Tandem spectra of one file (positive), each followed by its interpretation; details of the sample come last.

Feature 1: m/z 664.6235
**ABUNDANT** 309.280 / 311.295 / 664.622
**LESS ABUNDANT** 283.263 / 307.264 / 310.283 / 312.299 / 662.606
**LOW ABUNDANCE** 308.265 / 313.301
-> Best ion formula, uncertain: C42H82NO4+. A better scan would help confirm this. Elutes at 734 s.
Peak assignments: 283.263: C18H35O2+ | 307.264: C20H35O2+ | 309.280: C20H37O2+ | 311.295: C20H39O2+ | 664.622: C42H82NO4+ precursor
Structure candidates for C42H82NO4 [M]+, most likely first: 10% CCCCCCCCC=CCCCCCCCC(=O)OCC[N+](C)(C)CCOC(=O)CCCCCCCCCCCCCCCCC (in silico) | 90% other

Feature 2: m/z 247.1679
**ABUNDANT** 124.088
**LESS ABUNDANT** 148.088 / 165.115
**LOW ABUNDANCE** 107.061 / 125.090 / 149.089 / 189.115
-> Best ion formula, uncertain: C12H19N6+. Elutes at 850 s.
Peak assignments: 107.061: C6H7N2+ | 124.088: C6H10N3+ | 148.088: C8H10N3+ (loss of C4H9N3) | 165.115: C8H13N4+ (loss of C4H6N2) | 189.115: C10H13N4+ (loss of C2H6N2)

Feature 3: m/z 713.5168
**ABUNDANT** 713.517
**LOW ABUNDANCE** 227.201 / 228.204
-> Likely CCCCCCCCCCCC(=O)OCCOCCOCCOCCOCCOCCOCCOC(=O)CCCCCCCCCCC or a close isomer (C38H74O10, [M+Na]+). Elutes at 719 s.
Peak assignments: 227.201: C14H27O2+ | 713.517: C38H74NaO10+ precursor

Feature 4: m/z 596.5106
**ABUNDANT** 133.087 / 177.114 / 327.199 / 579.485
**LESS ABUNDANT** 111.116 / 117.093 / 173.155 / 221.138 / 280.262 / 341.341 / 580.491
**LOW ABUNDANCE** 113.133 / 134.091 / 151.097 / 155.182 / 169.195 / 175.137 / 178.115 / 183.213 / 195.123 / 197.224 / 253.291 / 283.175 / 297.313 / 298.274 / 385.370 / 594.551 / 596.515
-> [M+NH4]+ of C32H66O8; a weak lead is CCCCCCCCCCCCCCCCCCOCCOCCOCCOCCOCCOCCOCCO or something close to it. Class: Organooxygen compounds. Elutes at 674 s.
Peak assignments: 111.116: C8H15+ | 113.133: C8H17+ | 117.093: C6H13O2+ | 151.097: C6H15O4+ | 169.195: C12H25+ | 173.155: C10H21O2+ | 195.123: C8H19O5+ | 197.224: C14H29+ | 253.291: C18H37+ | 280.262: C18H34NO+ | 283.175: C12H27O7+ | 297.313: C20H41O+ | 298.274: C18H36NO2+ | 327.199: C14H31O8+ | 579.485: C32H67O8+ (loss of NH3) | 596.515: C32H70NO8+ precursor
Structure candidates for C32H66O8 [M+NH4]+, most likely first: 51% CCCCCCCCCCCCCCCCCCOCCOCCOCCOCCOCCOCCOCCO | 49% other

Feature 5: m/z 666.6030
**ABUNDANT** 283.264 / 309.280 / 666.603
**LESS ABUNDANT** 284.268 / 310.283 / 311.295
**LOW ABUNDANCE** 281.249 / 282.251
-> C41H80NO5+; most likely C41H80NO5 as [M]+. No structure assigned. Elutes at 691 s.
Peak assignments: 281.249: C18H33O2+ | 283.264: C18H35O2+ | 309.280: C20H37O2+ | 311.295: C20H39O2+ | 666.603: C41H80NO5+ precursor
Structure candidates for C41H80NO5 [M]+, most likely first: 20% CCCCCCCCC=CCCCCCCCC(=O)OCC[N+](C)(CCO)CCOC(=O)CCCCCCCCCCCCCCC (in silico) | 80% other

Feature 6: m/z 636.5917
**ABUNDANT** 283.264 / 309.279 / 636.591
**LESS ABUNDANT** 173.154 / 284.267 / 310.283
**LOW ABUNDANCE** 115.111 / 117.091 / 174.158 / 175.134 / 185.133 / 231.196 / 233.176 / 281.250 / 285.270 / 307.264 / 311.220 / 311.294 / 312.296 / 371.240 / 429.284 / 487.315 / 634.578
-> C40H78NO4+; most likely C40H78NO4 as [M]+. No structure assigned. Elutes at 694 s.
Peak assignments: 115.111: C7H15O+ | 173.154: C10H21O2+ | 281.250: C18H33O2+ | 283.264: C18H35O2+ | 307.264: C20H35O2+ | 309.279: C20H37O2+ | 311.294: C20H39O2+ | 636.591: C40H78NO4+ precursor
Structure candidates for C40H78NO4 [M]+, most likely first: 21% CCCCCCCCC=CCCCCCCCC(=O)OCC[N+](C)(C)CCOC(=O)CCCCCCCCCCCCCCC (in silico) | 79% other

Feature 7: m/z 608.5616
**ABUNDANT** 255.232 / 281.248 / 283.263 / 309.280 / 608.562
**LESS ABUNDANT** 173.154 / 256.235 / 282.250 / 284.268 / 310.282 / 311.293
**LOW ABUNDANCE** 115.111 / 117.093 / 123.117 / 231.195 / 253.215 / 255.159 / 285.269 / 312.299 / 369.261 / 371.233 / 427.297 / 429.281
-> Best ion formula, uncertain: C38H74NO4+. Elutes at 675 s.
Peak assignments: 115.111: C7H15O+ | 173.154: C10H21O2+ | 253.215: C16H29O2+ | 255.232: C16H31O2+ | 281.248: C18H33O2+ | 283.263: C18H35O2+ | 309.280: C20H37O2+ | 311.293: C20H39O2+ | 608.562: C38H74NO4+ precursor
Structure candidates for C38H74NO4 [M]+, most likely first: 20% CCCCCCCCC=CCCCCCCCC(=O)OCC[N+](C)(C)CCOC(=O)CCCCCCCCCCCCC (in silico) | 80% other

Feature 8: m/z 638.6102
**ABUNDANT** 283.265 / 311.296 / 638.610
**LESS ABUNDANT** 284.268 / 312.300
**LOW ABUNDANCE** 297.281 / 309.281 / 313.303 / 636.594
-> Best ion formula, uncertain: C40H80NO4+. Elutes at 732 s.
Peak assignments: 283.265: C18H35O2+ | 309.281: C20H37O2+ | 311.296: C20H39O2+ | 638.610: C40H80NO4+ precursor

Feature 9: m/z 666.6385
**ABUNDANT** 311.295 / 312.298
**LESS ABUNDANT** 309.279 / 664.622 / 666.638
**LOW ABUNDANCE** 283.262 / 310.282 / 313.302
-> Best ion formula, uncertain: C42H84NO4+. Elutes at 940 s.
Peak assignments: 283.262: C18H35O2+ | 309.279: C20H37O2+ | 311.295: C20H39O2+ | 666.638: C42H84NO4+ precursor
Structure candidates for C42H84NO4 [M]+, most likely first: 30% dimethylbis[2-(octadecanoyloxy)ethyl]azanium, CCCCCCCCCCCCCCCCCC(=O)OCC[N+](C)(C)CCOC(=O)CCCCCCCCCCCCCCCCC | 70% other

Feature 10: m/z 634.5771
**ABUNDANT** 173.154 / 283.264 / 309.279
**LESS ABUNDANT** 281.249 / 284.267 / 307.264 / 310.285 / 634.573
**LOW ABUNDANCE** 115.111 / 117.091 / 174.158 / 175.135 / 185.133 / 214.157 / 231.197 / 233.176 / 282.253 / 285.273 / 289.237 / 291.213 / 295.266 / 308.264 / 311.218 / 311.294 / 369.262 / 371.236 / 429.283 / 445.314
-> Best ion formula, uncertain: C40H76NO4+. Elutes at 691 s.
Peak assignments: 115.111: C7H15O+ | 117.091: C6H13O2+ | 173.154: C10H21O2+ | 175.135: C9H19O3+ | 231.197: C13H27O3+ | 281.249: C18H33O2+ | 283.264: C18H35O2+ | 307.264: C20H35O2+ | 309.279: C20H37O2+ | 311.218: C18H31O4+ | 311.294: C20H39O2+ | 634.573: C40H76NO4+ precursor

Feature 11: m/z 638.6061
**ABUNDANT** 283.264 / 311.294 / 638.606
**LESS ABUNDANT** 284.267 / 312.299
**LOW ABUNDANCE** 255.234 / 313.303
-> Best ion formula, uncertain: C40H80NO4+. Elutes at 797 s.
Peak assignments: 283.264: C18H35O2+ | 311.294: C20H39O2+ | 638.606: C40H80NO4+ precursor

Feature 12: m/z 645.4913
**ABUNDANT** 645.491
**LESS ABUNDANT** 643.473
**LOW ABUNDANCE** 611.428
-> Best ion formula, uncertain: C34H70NaO9+. Another ion of the same compound would help confirm this. Elutes at 674 s.

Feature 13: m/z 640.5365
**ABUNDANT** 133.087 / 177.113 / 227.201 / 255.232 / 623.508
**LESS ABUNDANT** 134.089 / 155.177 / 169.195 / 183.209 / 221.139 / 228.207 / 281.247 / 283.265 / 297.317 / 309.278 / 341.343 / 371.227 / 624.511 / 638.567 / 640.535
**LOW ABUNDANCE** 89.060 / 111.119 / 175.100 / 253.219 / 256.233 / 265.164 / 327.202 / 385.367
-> Best ion formula, uncertain: C34H74NO9+. Elutes at 673 s.
Peak assignments: 169.195: C12H25+ | 183.209: C13H27+ | 227.201: C14H27O2+ | 253.219: C16H29O2+ | 255.232: C16H31O2+ | 265.164: C12H25O6+ | 281.247: C18H33O2+ | 283.265: C18H35O2+ | 297.317: C20H41O+ | 309.278: C20H37O2+ | 327.202: C14H31O8+ | 341.343: C22H45O2+ | 371.227: C16H35O9+ | 623.508: C34H71O9+ (loss of NH3) | 624.511: C33H70NO9+ (loss of CH4) | 640.535: C34H74NO9+ precursor

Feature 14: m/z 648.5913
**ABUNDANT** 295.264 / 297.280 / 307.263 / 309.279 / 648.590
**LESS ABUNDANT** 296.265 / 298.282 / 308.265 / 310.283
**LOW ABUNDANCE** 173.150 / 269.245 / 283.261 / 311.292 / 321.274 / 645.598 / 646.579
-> Best ion formula, uncertain: C41H78NO4+. Another ion of the same compound would help confirm this. Elutes at 690 s.
Peak assignments: 269.245: C17H33O2+ | 283.261: C18H35O2+ | 295.264: C19H35O2+ | 297.280: C19H37O2+ | 307.263: C20H35O2+ | 309.279: C20H37O2+ | 311.292: C20H39O2+ | 648.590: C41H78NO4+ precursor

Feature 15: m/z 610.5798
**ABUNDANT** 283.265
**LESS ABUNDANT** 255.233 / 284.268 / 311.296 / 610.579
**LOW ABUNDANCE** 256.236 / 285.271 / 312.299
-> Best ion formula, uncertain: C38H76NO4+. Elutes at 691 s.
Peak assignments: 255.233: C16H31O2+ | 283.265: C18H35O2+ | 311.296: C20H39O2+ | 610.579: C38H76NO4+ precursor
Structure candidates for C38H76NO4 [M]+, most likely first: 36% bis(2-hexadecanoyloxyethyl)-dimethylazanium, CCCCCCCCCCCCCCCC(=O)OCC[N+](C)(C)CCOC(=O)CCCCCCCCCCCCCCC | 64% other

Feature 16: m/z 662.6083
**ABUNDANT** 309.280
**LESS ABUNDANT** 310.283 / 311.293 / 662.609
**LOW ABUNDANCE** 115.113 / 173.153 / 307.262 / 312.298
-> [M]+ of C42H80NO4; a weak lead is dimethyl-bis[2-[(Z)-octadec-9-enoyl]oxyethyl]azanium, CCCCCCCCC=CCCCCCCCC(=O)OCC[N+](C)(C)CCOC(=O)CCCCCCCC=CCCCCCCCC or something close to it. Elutes at 712 s.
Peak assignments: 307.262: C20H35O2+ | 309.280: C20H37O2+ | 311.293: C20H39O2+ | 662.609: C42H80NO4+ precursor
Structure candidates for C42H80NO4 [M]+, most likely first: 69% dimethyl-bis[2-[(Z)-octadec-9-enoyl]oxyethyl]azanium, CCCCCCCCC=CCCCCCCCC(=O)OCC[N+](C)(C)CCOC(=O)CCCCCCCC=CCCCCCCCC | 31% other

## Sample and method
Organism listed for the study: Homo sapiens
Mass spectrometer: maXis
Sample: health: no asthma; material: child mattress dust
Data set: Mattress Dust
